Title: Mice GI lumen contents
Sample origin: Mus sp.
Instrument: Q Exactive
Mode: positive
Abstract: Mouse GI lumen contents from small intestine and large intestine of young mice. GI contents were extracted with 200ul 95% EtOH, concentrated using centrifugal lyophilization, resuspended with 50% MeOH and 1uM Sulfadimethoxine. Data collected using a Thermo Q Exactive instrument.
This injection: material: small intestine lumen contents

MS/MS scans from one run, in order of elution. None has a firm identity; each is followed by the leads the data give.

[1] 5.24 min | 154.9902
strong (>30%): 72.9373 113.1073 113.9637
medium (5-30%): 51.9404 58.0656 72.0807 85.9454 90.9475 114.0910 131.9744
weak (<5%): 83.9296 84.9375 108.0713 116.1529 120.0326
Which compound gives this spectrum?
Likely inorganic or metal-containing ion. Estimated probability 0.80.

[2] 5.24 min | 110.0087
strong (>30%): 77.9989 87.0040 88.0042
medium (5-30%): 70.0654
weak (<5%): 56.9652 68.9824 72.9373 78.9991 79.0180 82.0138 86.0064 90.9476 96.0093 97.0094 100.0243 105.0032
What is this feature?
Probably not a sample metabolite as such: magnesium adduct ion, MgC3H4NO2+. Estimated probability 0.94.

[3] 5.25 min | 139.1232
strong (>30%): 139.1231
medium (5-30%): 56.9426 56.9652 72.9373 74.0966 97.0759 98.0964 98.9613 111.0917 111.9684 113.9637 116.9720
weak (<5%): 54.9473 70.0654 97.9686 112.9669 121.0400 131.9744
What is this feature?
Tentative composition C8H15N2+. The call may need more than this one scan.

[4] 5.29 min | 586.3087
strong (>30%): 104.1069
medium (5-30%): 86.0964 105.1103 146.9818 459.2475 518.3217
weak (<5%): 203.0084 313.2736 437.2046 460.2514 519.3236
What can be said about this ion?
Low-mass fragments fit 104.1069 C5H14NO+, 86.0964 C5H12N+. Commonly read as 104.1069 (choline), though other structures fit.

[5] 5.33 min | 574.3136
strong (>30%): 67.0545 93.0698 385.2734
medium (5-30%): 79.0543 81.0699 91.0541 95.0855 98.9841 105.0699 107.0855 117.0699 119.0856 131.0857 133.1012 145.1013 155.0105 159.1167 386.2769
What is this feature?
A weak lead: LPG 22:6, C28H45O9P, [M+NH4]+. Estimated probability 0.55.
Peaks:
385.2734 C25H37O3+
159.1167 C12H15+
155.0105 C3H8O5P+
145.1013 C11H13+
133.1012 C10H13+
131.0857 C10H11+
119.0856 C9H11+
117.0699 C9H9+
107.0855 C8H11+
105.0699 C8H9+
98.9841 H4O4P+
95.0855 C7H11+
93.0698 C7H9+
91.0541 C7H7+
81.0699 C6H9+
79.0543 C6H7+
67.0545 C5H7+

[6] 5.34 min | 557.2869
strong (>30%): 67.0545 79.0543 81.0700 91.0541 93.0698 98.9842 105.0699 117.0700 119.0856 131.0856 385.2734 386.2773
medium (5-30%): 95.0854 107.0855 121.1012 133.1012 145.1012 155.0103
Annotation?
A weak lead: LPG 22:6, C28H45O9P, [M+H]+. Estimated probability 0.64.
Peaks:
385.2734 C25H37O3+
155.0103 C3H8O5P+
145.1012 C11H13+
133.1012 C10H13+
131.0856 C10H11+
121.1012 C9H13+
119.0856 C9H11+
117.0700 C9H9+
107.0855 C8H11+
105.0699 C8H9+
98.9842 H4O4P+
95.0854 C7H11+
93.0698 C7H9+
91.0541 C7H7+
81.0700 C6H9+
79.0543 C6H7+
67.0545 C5H7+

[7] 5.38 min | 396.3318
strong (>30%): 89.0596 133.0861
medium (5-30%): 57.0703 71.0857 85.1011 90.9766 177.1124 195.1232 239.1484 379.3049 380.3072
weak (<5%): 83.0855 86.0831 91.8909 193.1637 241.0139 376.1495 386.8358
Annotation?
Tentatively 2-[2-[2-[2-(2-decoxyethoxy)ethoxy]ethoxy]ethoxy]ethanol, CCCCCCCCCCOCCOCCOCCOCCOCCO or a related isomer (C20H42O6, [M+NH4]+). Likely class: Organooxygen compounds. Estimated probability 0.51.
Peaks:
379.3049 C20H43O6+ loss of NH3
239.1484 C10H23O6+
195.1232 C8H19O5+
177.1124 C8H17O4+
133.0861 C6H13O3+
89.0596 C4H9O2+
85.1011 C6H13+
83.0855 C6H11+
71.0857 C5H11+
57.0703 C4H9+
Structure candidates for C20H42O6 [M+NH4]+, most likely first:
0.51 2-[2-[2-[2-(2-decoxyethoxy)ethoxy]ethoxy]ethoxy]ethanol, CCCCCCCCCCOCCOCCOCCOCCOCCO
0.06 CCCCC(C)CCCCOCCOCCOCCOCCOCCO
0.05 CCCCCCC(C)CCOCCOCCOCCOCCOCCO
0.04 CC(C)CCCCCCCOCCOCCOCCOCCOCCO
0.04 CCCCCC(C)CCCOCCOCCOCCOCCOCCO
0.30 something else

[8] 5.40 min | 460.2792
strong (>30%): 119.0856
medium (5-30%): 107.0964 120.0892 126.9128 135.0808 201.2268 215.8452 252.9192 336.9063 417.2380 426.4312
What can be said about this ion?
A weak lead: LPE O-16:1, C21H44NO6P, [M+Na]+. A better scan would help confirm this. Estimated probability 0.50.
Peaks:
417.2380 C19H39NaO6P+ loss of C2H5N
135.0808 C9H11O+
119.0856 C9H11+

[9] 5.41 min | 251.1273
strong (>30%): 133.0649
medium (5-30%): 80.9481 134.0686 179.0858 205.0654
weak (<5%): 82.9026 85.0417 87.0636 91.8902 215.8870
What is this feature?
Ion C14H19O4+, likely [M+H]+ of C14H18O4; structure open. Estimated probability 0.89.
Peaks:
179.0858 C14H11+ loss of H8O4
133.0649 C9H9O+
Structure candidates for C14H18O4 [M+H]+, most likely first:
0.40 Cinoxate, CCOCCOC(=O)C=Cc1ccc(OC)cc1
0.60 something else

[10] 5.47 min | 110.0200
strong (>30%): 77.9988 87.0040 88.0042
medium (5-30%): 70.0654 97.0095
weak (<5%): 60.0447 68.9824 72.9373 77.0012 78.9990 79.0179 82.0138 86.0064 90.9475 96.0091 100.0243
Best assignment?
Probably not a sample metabolite as such: magnesium adduct ion, MgC2H4N3O+. Estimated probability 0.91.

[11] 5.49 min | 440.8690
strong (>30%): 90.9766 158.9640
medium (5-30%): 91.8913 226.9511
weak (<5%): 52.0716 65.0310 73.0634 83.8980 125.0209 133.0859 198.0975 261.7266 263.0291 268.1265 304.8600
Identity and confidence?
Likely inorganic or metal-containing ion. Estimated probability 0.80.

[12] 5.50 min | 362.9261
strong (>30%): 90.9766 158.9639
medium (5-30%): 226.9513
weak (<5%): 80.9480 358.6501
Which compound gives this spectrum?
Probably not a sample metabolite as such: salt cluster ion, C5H5O10Na6+. Estimated probability 0.94.

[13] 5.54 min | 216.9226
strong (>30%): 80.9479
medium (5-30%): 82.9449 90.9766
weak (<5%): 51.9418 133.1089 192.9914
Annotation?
Probably not a sample metabolite as such: salt cluster ion, C2O2ClF3Na3+. Estimated probability 0.97.

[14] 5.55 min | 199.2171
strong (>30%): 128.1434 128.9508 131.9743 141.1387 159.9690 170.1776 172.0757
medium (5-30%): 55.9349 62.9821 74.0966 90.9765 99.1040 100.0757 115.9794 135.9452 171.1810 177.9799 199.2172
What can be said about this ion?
Low-mass fragments fit 141.1387 C8H17N2+, 128.1434 C8H18N+, 74.0966 C4H12N+.

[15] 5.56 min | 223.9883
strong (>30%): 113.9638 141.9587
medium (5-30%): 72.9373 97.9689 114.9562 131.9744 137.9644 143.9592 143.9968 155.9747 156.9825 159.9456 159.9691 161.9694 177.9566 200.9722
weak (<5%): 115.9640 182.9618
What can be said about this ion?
Likely inorganic or metal-containing ion. Estimated probability 0.80.

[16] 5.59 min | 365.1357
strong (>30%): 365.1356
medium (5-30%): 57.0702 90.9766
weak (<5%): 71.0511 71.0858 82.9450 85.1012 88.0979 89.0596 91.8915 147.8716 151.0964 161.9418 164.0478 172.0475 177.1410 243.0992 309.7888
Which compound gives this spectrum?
The ion is C20H22NaO5+. This ion alone may not settle the call.

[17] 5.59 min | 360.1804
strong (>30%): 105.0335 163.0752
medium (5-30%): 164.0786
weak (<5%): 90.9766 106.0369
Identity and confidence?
[M+NH4]+ of C20H22O5; best candidate, uncertain: Di(propylene glycol) dibenzoate, CC(COCC(C)OC(=O)c1ccccc1)OC(=O)c1ccccc1. Likely class: Benzene and substituted derivatives. Estimated probability 0.63.
Peaks:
163.0752 C10H11O2+
105.0335 C7H5O+
Structure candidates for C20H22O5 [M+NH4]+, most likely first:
0.63 Di(propylene glycol) dibenzoate, CC(COCC(C)OC(=O)c1ccccc1)OC(=O)c1ccccc1
0.14 2-(2-benzoyloxypropoxy)propyl benzoate, CC(COC(=O)c1ccccc1)OCC(C)OC(=O)c1ccccc1
0.06 2-(1-benzoyloxypropan-2-yloxy)propyl benzoate, CC(COC(=O)c1ccccc1)OC(C)COC(=O)c1ccccc1
0.04 3-(3-benzoyloxypropoxy)propyl benzoate, O=C(OCCCOCCCOC(=O)c1ccccc1)c1ccccc1
0.13 something else

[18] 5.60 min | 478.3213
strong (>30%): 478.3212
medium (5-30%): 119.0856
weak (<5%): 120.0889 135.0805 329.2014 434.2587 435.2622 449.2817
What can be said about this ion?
[M+H]+ of C33H39N3; best candidate, uncertain: CCN=C1C=CC(=C(c2ccc(N(CC)CC)cc2)c2ccc(N(CC)CC)cc2)c2ccccc21. Likely class: Benzene and substituted derivatives. Estimated probability 0.58.
Peaks:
478.3212 precursor
434.2587 C30H32N3+ loss of C3H8
329.2014 C23H25N2+
119.0856 C9H11+
Structure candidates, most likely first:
0.58 CCN=C1C=CC(=C(c2ccc(N(CC)CC)cc2)c2ccc(N(CC)CC)cc2)c2ccccc21 as [M+H]+
0.11 CCNc1ccc(C(O)(c2ccc(N(CC)CC)cc2)c2ccc(N(CC)CC)cc2)c2ccccc12 as [M+H-H2O]+
0.07 cascade blue, CCNc1cc(C(=C2C=CC(=[N+](CC)CC)C=C2)c2ccc(N(CC)CC)cc2)cc2ccccc12 as [M]+
0.24 something else

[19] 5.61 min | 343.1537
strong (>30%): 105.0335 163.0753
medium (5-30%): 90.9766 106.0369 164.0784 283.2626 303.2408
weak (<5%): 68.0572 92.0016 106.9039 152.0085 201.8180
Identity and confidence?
Ion C20H23O5+, likely [M+H]+ of C20H22O5; structure open. A better scan would help confirm this. Estimated probability 0.84.
Peaks:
163.0753 C10H11O2+
105.0335 C7H5O+
Structure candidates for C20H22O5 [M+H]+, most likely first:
0.29 Di(propylene glycol) dibenzoate, CC(COCC(C)OC(=O)c1ccccc1)OC(=O)c1ccccc1
0.17 2-(2-benzoyloxypropoxy)propyl benzoate, CC(COC(=O)c1ccccc1)OCC(C)OC(=O)c1ccccc1
0.06 3-(3-benzoyloxypropoxy)propyl benzoate, O=C(OCCCOCCCOC(=O)c1ccccc1)c1ccccc1
0.48 something else

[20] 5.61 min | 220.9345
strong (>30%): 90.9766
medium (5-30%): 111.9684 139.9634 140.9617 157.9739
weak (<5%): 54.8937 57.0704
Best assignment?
Likely inorganic or metal-containing ion. Estimated probability 0.80.

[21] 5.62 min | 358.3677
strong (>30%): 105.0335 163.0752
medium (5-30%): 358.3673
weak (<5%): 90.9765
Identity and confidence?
The ion is C22H48NO2+.

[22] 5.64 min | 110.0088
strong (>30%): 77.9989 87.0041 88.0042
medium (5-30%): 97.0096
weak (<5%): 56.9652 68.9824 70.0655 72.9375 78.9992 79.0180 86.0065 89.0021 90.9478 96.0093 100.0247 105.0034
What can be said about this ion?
Probably not a sample metabolite as such: magnesium adduct ion, MgC3H4NO2+. Estimated probability 0.94.

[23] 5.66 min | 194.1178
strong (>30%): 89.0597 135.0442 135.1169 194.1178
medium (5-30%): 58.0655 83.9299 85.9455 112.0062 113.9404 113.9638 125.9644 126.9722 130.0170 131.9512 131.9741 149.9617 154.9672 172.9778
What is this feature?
Tentative composition C11H16NO2+. A better scan would help confirm this.

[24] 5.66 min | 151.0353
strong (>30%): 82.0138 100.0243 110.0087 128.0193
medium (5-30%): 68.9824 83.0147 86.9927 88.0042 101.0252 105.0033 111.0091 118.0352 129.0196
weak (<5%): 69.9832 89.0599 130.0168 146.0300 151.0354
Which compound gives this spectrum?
Probably not a sample metabolite as such: magnesium adduct ion, MgC5H7N2O2+. Estimated probability 0.79.

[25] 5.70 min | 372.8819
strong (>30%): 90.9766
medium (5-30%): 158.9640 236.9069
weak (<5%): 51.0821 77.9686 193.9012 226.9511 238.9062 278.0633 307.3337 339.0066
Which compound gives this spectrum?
Likely inorganic or metal-containing ion. Estimated probability 0.80.
